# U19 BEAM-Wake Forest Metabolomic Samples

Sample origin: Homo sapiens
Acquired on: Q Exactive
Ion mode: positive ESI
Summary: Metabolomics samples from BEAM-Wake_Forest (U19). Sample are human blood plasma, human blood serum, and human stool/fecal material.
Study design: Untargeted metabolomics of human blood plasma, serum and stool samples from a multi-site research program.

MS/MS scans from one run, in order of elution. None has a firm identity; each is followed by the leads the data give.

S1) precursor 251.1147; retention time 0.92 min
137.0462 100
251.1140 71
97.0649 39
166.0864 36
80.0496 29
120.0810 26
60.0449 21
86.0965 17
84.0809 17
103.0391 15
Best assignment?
Ion formula probably C11H15N4O3+. A better scan would help confirm this.
Fragment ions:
- 60.0449: C2H6NO+
- 80.0496: C5H6N+
- 84.0809: C5H10N+
- 86.0965: C5H12N+
- 97.0649: C6H9O+
- 103.0391: C4H7O3+
- 120.0810: C8H10N+
- 137.0462: C5H5N4O+
- 166.0864: C9H12NO2+
- 251.1140: C11H15N4O3+ (precursor)

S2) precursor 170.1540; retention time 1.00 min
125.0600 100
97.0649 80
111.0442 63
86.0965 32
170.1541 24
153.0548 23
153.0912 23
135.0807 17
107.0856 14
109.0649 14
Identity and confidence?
The ion is C10H20NO+. Much of the strong signal is not assigned to this ion.

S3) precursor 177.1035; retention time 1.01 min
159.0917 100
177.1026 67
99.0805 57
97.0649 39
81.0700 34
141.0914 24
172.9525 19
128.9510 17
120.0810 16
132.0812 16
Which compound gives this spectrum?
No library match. Formula: undetermined. Losses from the precursor: CH3NO to 132.0812. Low-mass fragments fit 159.0917 C10H11N2+, 132.0812 C9H10N+, 120.0810 C8H10N+, 99.0805 C6H11O+, 97.0649 C6H9O+, 81.0700 C6H9+. Possible markers: 159.0917 (tryptophan immonium), 120.0810 (phenylalanine immonium).

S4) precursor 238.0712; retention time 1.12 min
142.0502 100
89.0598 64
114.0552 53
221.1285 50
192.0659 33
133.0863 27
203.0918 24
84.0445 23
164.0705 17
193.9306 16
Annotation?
[M+H]+ of C11H11NO5; a weak lead is O=C(CN1C(=O)CCC1C(=O)O)c1ccco1 or something close to it. Likely class: Carboxylic acids and derivatives. A better scan would help confirm this.
Possible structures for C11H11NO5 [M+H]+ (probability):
- O=C(CN1C(=O)CCC1C(=O)O)c1ccco1, p=0.39
- other, p=0.61
Fragment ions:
- 84.0445: C4H6NO+
- 114.0552: C5H8NO2+
- 142.0502: C6H8NO3+
- 164.0705: C9H10NO2+
- 192.0659: C10H10NO3+

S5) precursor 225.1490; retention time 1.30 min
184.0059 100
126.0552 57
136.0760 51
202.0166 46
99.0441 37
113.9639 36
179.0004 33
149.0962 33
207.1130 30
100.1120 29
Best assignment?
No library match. Formula: undetermined. Low-mass fragments fit 149.0962 C10H13O+, 100.1120 C6H14N+, 99.0441 C5H7O2+.

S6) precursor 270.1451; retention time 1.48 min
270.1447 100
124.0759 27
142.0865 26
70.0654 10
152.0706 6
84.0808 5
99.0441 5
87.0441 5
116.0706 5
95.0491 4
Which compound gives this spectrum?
The ion is C12H20N3O4+. A better scan would help confirm this.
Fragment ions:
- 70.0654: C4H8N+
- 84.0808: C5H10N+
- 87.0441: C4H7O2+
- 95.0491: C6H7O+
- 99.0441: C5H7O2+
- 116.0706: C5H10NO2+
- 124.0759: C7H10NO+
- 142.0865: C7H12NO2+
- 152.0706: C8H10NO2+
- 270.1447: C12H20N3O4+ (precursor)

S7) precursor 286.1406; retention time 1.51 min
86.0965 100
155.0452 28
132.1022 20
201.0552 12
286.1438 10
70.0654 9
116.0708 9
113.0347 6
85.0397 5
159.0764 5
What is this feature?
Likely formula C12H19N3O5 ([M+H]+, ion C12H20N3O5+). Likely class: Carboxylic acids and derivatives.
Possible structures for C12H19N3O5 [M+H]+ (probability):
- CC(C)CC(NC(=O)CCC1NC(=O)NC1=O)C(=O)O, p=0.25
- other, p=0.75
Fragment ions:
- 70.0654: C4H8N+
- 85.0397: C3H5N2O+
- 86.0965: C5H12N+
- 113.0347: C4H5N2O2+
- 116.0708: C5H10NO2+
- 132.1022: C6H14NO2+
- 155.0452: C6H7N2O3+
- 159.0764: C6H11N2O3+

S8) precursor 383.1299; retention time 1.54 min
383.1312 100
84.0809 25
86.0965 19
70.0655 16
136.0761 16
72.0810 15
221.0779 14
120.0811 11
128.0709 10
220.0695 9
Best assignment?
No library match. Tentative formulas, best first: C13H23N2O11+ (67% of fragment height). Top candidate: [M+H]+ of C13H22N2O11. If C13H23N2O11+: fragments: 221.0779 C7H13N2O6+, 136.0761 C8H10NO+, 128.0709 C6H10NO2+, 120.0811 C8H10N+, 86.0965 C5H12N+, 84.0809 C5H10N+, 72.0810 C4H10N+, 70.0655 C4H8N+. Losses from the precursor: C6H10O5 to 221.0779.
